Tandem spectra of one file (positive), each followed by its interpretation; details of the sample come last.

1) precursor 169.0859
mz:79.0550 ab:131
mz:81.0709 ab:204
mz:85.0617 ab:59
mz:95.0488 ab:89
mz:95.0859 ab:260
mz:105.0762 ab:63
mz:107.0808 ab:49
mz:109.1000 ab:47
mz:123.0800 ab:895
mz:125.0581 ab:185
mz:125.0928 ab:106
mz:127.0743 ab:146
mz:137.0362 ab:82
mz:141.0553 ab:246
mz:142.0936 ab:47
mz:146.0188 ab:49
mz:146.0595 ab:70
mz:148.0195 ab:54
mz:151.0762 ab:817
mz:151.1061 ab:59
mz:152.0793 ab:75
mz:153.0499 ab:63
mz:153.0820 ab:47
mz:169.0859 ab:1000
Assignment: The ion is C9H13O3+. A better scan would help confirm this. (p = 0.97). tR 1.9 min.
Peak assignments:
169.0859 = C9H13O3+ (precursor)
151.0762 = C9H11O2+ (H2O lost)
141.0553 = C7H9O3+ (C2H4 lost)
127.0743 = C7H11O2+ (C2H2O lost)
123.0800 = C8H11O+ (CH2O2 lost)
95.0859 = C7H11+ (C2H2O3 lost)
95.0488 = C6H7O+ (C3H6O2 lost)
79.0550 = C6H7+ (C3H6O3 lost)

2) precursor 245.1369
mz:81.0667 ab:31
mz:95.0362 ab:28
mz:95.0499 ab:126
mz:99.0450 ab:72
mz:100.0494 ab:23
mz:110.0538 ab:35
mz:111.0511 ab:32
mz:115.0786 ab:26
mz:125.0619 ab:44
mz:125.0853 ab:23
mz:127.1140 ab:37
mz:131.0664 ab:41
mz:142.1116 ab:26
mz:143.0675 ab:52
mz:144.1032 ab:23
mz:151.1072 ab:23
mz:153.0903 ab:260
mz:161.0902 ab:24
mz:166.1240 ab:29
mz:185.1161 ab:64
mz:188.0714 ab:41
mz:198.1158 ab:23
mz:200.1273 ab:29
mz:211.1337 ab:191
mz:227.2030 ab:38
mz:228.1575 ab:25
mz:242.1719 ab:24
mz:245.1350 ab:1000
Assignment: Tentative composition C16H21S+. May be an in-source fragment. tR 1.8 min.

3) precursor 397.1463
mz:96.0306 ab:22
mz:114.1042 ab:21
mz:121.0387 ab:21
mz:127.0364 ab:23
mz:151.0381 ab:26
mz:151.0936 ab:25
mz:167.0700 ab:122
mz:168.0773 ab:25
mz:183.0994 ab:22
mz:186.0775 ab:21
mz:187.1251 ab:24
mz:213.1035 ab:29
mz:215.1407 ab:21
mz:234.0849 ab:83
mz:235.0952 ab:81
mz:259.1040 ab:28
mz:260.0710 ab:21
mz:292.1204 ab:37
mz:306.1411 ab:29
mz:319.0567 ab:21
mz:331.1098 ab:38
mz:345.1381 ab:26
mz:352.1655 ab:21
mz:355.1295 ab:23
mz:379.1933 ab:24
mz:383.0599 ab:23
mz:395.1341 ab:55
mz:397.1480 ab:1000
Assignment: Tentative composition C17H26NaO9+. A better scan would help confirm this. tR 2.0 min.

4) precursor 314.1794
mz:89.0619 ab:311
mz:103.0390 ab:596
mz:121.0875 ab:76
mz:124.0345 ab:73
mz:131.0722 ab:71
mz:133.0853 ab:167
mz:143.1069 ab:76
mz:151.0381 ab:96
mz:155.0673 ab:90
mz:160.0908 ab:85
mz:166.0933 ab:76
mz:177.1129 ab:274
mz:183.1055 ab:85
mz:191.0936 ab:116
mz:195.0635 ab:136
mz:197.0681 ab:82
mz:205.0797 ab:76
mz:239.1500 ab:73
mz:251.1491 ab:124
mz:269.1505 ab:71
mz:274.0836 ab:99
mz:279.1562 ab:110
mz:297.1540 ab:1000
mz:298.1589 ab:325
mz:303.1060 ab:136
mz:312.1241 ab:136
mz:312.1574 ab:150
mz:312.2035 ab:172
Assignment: Fragments with one fitting formula: 143.1069 C8H15O2+, 103.0390 C4H7O3+. No formula scored well. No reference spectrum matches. tR 1.7 min.

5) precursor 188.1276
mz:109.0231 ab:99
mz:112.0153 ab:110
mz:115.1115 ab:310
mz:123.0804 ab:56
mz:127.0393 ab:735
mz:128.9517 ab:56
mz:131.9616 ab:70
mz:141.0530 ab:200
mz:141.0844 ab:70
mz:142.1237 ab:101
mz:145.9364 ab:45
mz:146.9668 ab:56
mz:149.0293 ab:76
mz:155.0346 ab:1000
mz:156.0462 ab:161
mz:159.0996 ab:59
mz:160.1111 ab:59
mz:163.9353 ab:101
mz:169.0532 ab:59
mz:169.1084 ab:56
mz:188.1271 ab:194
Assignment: The ion is C9H18NO3+. A better scan would help confirm this. Some main peaks are unassigned, so the spectrum may be mixed. tR 1.6 min.

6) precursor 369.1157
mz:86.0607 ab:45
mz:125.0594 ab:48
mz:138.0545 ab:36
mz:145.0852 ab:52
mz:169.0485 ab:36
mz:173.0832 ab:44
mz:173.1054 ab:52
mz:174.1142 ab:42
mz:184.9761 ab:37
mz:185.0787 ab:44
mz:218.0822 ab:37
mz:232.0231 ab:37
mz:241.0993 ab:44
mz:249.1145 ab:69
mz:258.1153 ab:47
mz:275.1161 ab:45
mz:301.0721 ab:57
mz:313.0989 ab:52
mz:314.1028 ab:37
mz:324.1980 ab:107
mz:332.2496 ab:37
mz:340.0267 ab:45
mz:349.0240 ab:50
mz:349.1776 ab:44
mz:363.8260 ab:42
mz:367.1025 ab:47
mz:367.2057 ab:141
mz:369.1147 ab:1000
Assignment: Tentative composition C15H22NaO9+. A better scan would help confirm this. tR 1.8 min.

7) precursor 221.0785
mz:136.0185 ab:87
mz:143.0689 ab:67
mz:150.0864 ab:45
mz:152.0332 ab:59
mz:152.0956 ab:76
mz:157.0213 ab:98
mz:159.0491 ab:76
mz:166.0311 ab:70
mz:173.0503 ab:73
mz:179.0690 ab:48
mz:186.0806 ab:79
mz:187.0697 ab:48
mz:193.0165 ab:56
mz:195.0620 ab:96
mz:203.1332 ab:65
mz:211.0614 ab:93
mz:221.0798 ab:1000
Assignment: Tentative composition C10H14NaO4+. A better scan would help confirm this. tR 1.8 min.

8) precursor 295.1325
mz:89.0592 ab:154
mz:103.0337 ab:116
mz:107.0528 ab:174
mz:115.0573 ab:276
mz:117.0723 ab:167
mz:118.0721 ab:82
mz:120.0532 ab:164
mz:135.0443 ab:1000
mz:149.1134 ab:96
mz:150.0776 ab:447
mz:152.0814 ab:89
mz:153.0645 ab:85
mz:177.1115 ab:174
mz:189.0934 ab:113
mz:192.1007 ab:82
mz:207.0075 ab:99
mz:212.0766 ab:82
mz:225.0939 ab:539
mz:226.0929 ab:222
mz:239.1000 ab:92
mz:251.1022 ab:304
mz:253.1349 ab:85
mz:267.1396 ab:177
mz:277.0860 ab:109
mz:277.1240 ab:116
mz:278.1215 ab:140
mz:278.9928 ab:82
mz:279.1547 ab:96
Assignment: Fragments with one fitting formula: 152.0814 C7H10N3O+, 150.0776 C6H8N5+, 89.0592 C4H9O2+. Often a marker: 89.0592 (polyethylene glycol unit); isomers are possible. No formula scored well. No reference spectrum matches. tR 1.8 min.

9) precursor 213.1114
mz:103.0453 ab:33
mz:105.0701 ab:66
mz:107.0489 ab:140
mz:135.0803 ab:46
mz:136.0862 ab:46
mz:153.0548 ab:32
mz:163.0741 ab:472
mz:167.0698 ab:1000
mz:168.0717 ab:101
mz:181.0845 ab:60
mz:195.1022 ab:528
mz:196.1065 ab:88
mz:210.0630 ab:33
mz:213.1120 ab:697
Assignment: Ion C11H17O4+, likely [M+H]+ of C11H16O4; structure open. A better scan would help confirm this. (p = 0.75). tR 2.0 min.
Peak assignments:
213.1120 = C11H17O4+ (precursor)
195.1022 = C11H15O3+ (H2O lost)
167.0698 = C9H11O3+ (C2H6O lost)
135.0803 = C9H11O+ (C2H6O3 lost)
107.0489 = C7H7O+ (C4H10O3 lost)
105.0701 = C8H9+ (C3H8O4 lost)
Candidates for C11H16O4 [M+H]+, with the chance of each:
4-(3-hydroxypropyl)-2,6-dimethoxyphenol, COc1cc(CCCO)cc(OC)c1O (0.16)
6-(4-hydroxybutan-2-yl)-5-methoxy-4-methylpyran-2-one, COc1c(C)cc(=O)oc1C(C)CCO (0.03)
Xylapyrone C, COc1cc(CCCCCO)oc(=O)c1 (0.03)
not listed (0.78)

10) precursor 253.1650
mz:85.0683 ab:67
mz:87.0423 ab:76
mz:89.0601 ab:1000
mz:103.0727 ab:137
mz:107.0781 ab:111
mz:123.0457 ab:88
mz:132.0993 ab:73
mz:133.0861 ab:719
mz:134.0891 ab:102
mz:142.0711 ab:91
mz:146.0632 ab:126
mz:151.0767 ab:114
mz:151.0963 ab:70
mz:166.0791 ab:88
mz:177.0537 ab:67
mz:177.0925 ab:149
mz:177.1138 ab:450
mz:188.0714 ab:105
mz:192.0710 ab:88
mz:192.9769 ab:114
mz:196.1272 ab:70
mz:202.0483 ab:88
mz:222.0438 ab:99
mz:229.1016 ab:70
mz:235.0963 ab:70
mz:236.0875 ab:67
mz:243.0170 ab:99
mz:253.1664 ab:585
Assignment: Fragments with one fitting formula: 151.0963 C6H15O4+, 89.0601 C4H9O2+. Often a marker: 89.0601 (polyethylene glycol unit); isomers are possible. No formula scored well. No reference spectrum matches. tR 1.8 min.

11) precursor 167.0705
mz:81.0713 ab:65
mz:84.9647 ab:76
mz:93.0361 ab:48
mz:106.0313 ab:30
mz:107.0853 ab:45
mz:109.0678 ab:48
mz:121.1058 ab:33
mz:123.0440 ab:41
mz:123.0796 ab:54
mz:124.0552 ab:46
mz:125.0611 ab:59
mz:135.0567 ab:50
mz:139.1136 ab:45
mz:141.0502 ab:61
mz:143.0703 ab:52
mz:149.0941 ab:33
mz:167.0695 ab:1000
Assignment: Tentative composition C9H11O3+. A better scan would help confirm this. tR 1.9 min.

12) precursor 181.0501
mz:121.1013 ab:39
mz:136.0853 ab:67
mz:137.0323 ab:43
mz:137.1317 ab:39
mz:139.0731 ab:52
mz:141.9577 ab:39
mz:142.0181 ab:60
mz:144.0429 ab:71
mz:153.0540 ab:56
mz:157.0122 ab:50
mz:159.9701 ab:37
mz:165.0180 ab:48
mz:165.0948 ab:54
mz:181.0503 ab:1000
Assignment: Tentative composition C9H9O4+. A better scan would help confirm this. tR 1.7 min.

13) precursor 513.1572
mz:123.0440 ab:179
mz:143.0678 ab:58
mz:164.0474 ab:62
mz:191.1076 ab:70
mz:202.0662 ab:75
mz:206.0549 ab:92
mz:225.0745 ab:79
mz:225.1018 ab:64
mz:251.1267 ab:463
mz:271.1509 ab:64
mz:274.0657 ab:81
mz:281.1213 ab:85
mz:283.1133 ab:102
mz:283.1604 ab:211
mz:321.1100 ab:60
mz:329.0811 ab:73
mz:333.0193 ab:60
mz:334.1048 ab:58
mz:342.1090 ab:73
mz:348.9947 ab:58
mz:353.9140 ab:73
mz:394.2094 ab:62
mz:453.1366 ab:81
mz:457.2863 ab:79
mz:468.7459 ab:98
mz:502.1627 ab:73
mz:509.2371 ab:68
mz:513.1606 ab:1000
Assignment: The ion is C21H30NaO13+. A better scan would help confirm this. tR 2.0 min.

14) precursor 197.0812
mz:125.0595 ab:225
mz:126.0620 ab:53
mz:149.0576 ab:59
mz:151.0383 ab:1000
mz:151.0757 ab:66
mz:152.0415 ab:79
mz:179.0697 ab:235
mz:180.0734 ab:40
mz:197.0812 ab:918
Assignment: [M+H]+ of C10H12O4; best candidate, uncertain: beta-Hydroxypropiovanillone, COc1cc(C(=O)CCO)ccc1O. (p = 0.57). tR 1.9 min.
Peak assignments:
197.0812 = C10H13O4+ (precursor)
179.0697 = C10H11O3+ (H2O lost)
151.0757 = C9H11O2+ (CH2O2 lost)
151.0383 = C8H7O3+ (C2H6O lost)
125.0595 = C7H9O2+ (C3H4O2 lost)
Candidates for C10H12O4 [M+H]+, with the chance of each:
beta-Hydroxypropiovanillone, COc1cc(C(=O)CCO)ccc1O (0.57)
3-hydroxy-1-(3-hydroxy-4-methoxyphenyl)propan-1-one, COc1ccc(C(=O)CCO)cc1O (0.03)
not listed (0.40)

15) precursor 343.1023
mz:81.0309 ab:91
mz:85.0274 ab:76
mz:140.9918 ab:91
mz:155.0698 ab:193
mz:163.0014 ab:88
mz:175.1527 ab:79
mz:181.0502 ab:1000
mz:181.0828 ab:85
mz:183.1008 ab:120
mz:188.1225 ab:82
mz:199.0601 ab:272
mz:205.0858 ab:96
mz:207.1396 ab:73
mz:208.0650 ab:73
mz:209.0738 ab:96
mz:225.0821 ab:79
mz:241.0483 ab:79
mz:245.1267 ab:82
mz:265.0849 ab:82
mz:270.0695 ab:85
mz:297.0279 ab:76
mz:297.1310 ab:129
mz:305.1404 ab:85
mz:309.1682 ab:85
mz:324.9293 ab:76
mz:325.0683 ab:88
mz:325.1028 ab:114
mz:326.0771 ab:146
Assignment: Tentative composition C15H19O9+. (p = 0.87). tR 1.6 min.
Peak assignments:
205.0858 = C12H13O3+ (C3H6O6 lost)
199.0601 = C9H11O5+ (C6H8O4 lost)
183.1008 = C10H15O3+ (C5H4O6 lost)
181.0502 = C9H9O4+ (C6H10O5 lost)
155.0698 = C8H11O3+ (C7H8O6 lost)

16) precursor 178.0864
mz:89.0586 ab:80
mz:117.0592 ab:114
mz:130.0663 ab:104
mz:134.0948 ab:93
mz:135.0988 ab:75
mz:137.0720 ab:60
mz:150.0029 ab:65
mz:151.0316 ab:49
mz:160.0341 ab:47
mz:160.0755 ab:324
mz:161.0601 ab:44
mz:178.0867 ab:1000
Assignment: Ion C10H12NO2+, likely [M+H]+ of C10H11NO2; structure open. tR 1.7 min.

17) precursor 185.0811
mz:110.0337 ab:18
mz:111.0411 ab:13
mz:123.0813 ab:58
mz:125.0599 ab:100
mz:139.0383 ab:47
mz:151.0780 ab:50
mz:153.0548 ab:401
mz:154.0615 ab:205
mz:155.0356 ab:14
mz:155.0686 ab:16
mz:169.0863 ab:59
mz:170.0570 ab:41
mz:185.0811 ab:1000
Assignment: [M+H]+ of C9H12O4; probably 3,4,5-Trimethoxyphenol, COc1cc(O)cc(OC)c1OC or a near isomer. A better scan would help confirm this. (p = 0.70). tR 1.9 min.
Peak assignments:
185.0811 = C9H13O4+ (precursor)
170.0570 = C8H10O4+•
154.0615 = C8H10O3+•
153.0548 = C8H9O3+ (CH4O lost)
139.0383 = C7H7O3+ (C2H6O lost)
125.0599 = C7H9O2+ (C2H4O2 lost)
123.0813 = C8H11O+ (CH2O3 lost)
Candidates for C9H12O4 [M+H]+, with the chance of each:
3,4,5-Trimethoxyphenol, COc1cc(O)cc(OC)c1OC (0.21)
2,4,5-trimethoxyphenol, COc1cc(OC)c(OC)cc1O (0.05)
2,3,5-trimethoxyphenol, COc1cc(O)c(OC)c(OC)c1 (0.04)
not listed (0.70)

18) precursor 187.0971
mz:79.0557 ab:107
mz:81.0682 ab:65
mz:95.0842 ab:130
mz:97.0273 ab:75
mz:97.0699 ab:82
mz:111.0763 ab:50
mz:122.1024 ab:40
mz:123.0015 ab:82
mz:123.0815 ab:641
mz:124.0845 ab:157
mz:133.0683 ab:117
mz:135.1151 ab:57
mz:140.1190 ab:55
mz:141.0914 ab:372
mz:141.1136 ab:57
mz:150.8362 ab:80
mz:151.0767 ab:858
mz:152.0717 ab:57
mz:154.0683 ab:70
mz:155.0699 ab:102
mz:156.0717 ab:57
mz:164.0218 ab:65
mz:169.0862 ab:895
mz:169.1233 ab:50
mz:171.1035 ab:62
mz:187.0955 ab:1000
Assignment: The ion is C9H15O4+. A better scan would help confirm this. tR 1.9 min.

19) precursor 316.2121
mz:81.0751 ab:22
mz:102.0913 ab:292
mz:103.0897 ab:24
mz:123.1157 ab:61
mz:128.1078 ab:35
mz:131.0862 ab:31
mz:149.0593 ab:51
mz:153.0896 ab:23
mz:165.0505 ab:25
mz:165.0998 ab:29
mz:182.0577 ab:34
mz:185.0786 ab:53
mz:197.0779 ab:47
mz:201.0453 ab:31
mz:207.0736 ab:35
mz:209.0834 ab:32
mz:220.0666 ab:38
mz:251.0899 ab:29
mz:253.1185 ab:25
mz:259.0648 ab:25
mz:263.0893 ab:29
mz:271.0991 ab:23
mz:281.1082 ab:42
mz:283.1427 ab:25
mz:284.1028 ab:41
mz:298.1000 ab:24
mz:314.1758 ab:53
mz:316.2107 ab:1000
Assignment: Tentative composition C16H30NO5+. tR 1.9 min.
